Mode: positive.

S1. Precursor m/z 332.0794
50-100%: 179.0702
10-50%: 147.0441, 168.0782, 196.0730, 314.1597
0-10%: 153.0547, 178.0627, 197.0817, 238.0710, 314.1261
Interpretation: Tentative formulas, best first: C13H18NO7S+ (72% of fragment height). The first would be C13H17NO7S as [M+H]+. Assuming C13H18NO7S+: main product ions: 238.0710 C11H12NO5+, 197.0817 C10H13O4+, 179.0702 C10H11O3+, 153.0547 C8H9O3+, 147.0441 C9H7O2+. RT = 2.8 min

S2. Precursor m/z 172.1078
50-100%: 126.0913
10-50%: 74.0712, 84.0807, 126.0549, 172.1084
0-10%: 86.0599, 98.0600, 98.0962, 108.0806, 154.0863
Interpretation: Likely formula C7H13N3O2 ([M+H]+, ion C7H14N3O2+). RT = 2.8 min

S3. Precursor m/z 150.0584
50-100%: 86.0600 [C4H8NO+], 122.0192
10-50%: 56.0498 [C3H6N+], 61.0110 [C2H5S+], 98.0964, 99.0031, 104.0527 [C4H10NS+], 105.9631, 133.0318 [C5H9O2S+], 150.0566 [precursor]
Interpretation: Likely Methionine, CSCCC(N)C(=O)O (C5H11NO2S, [M+H]+). Likely class: Carboxylic acids and derivatives. This scan alone may not settle the call. Confidence 0.85. RT = 2.9 min.
Ranked candidates for C5H11NO2S [M+H]+: Methionine, CSCCC(N)C(=O)O 0.85; not listed 0.15

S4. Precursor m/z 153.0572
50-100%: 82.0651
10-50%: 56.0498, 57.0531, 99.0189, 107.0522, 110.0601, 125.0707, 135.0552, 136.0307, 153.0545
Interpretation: Mass differences fit NH3 to 136.0307, CH2O2 to 107.0522. RT = 2.7 min

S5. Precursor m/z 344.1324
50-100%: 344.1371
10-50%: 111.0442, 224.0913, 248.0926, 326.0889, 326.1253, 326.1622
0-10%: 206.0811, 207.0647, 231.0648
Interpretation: Small ions: 111.0442 C6H7O2+. RT = 2.7 min

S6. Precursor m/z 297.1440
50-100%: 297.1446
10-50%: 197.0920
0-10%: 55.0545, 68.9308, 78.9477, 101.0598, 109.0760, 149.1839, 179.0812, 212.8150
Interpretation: Tentative formulas, best first: C14H21N2O5+ (73% of fragment height). The first would be C14H20N2O5 as [M+H]+. Assuming C14H21N2O5+: fragment formulas: 197.0920 C9H13N2O3+, 179.0812 C9H11N2O2+, 109.0760 C6H9N2+, 101.0598 C5H9O2+, 55.0545 C4H7+. RT = 2.8 min

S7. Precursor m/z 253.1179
50-100%: 253.1184 [precursor]
10-50%: 101.0596 [C5H9O2+], 137.0460, 153.0661 [C7H9N2O2+], 209.1285 [C11H17N2O2+]
0-10%: 55.0546 [C4H7+], 82.9086, 83.0492 [C5H7O+], 208.9848, 235.1065
Interpretation: Likely formula C12H16N2O4 ([M+H]+, ion C12H17N2O4+). Confidence 0.90. RT = 2.8 min

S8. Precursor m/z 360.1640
50-100%: 360.1652 [precursor]
10-50%: 70.0652 [C4H8N+], 100.0756 [C5H10NO+], 162.0911 [C10H12NO+]
0-10%: 92.0797, 121.0285 [C7H5O2+], 145.0599, 199.0466, 262.1271, 342.1536 [C16H24NO7+]
Interpretation: Tentative composition C16H26NO8+. Confidence 0.51. RT = 2.9 min

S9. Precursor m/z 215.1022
50-100%: 215.1031 [precursor]
10-50%: 72.0808 [C4H10N+], 74.0964 [C4H12N+], 113.0707 [C5H9N2O+], 169.0969 [C8H13N2O2+], 169.1337, 187.1441, 197.0916 [C9H13N2O3+], 197.1281
0-10%: 86.0599 [C4H8NO+]
Interpretation: Tentative composition C9H15N2O4+. Confidence 0.61. RT = 2.8 min

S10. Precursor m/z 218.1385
50-100%: 218.1383 [precursor]
10-50%: 87.0440 [C4H7O2+], 172.0965 [C8H14NO3+], 200.0913, 200.1277 [C10H18NO3+]
0-10%: 154.0856 [C8H12NO2+], 154.1226 [C9H16NO+], 172.0594, 172.1332 [C9H18NO2+], 200.0549
Interpretation: Composition C10H20NO4+; not identified further. Confidence 1.00. RT = 2.8 min

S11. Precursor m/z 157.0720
50-100%: 157.0719 [precursor]
10-50%: 68.0496 [C4H6N+], 84.0443 [C4H6NO+], 86.0600 [C4H8NO+], 111.0916, 112.0393, 139.0497
0-10%: 69.0338, 72.0556, 129.0770 [C4H9N4O+]
Interpretation: Composition C5H9N4O2+; not identified further. Confidence 0.97. RT = 2.8 min

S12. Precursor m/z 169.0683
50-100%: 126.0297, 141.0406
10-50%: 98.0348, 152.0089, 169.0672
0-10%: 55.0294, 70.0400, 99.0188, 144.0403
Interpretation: Small ions: 70.0400 C2H4N3+. RT = 2.8 min

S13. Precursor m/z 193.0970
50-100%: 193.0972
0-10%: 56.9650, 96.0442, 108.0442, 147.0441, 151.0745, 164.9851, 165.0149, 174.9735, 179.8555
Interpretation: Tentative composition C10H13N2O2+. This ion alone may not settle the call. RT = 2.7 min

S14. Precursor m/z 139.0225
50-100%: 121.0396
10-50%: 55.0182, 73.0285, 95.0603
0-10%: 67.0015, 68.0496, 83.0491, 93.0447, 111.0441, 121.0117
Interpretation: Small ions: 73.0285 C3H5O2+, 55.0182 C3H3O+. RT = 2.7 min

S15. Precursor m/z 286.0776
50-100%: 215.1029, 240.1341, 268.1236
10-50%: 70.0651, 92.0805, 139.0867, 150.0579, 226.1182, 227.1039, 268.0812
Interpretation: Small ions: 70.0651 C4H8N+. Commonly read as 70.0651 (proline immonium), though other structures fit. RT = 2.7 min

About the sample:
Organism or sample type: Homo sapiens
Extract: wet
Material: stool
Treatment: vegan diet
Method: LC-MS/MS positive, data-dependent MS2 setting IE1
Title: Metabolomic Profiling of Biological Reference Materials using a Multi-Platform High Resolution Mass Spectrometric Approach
Tags: Metabolomics, Biofluid
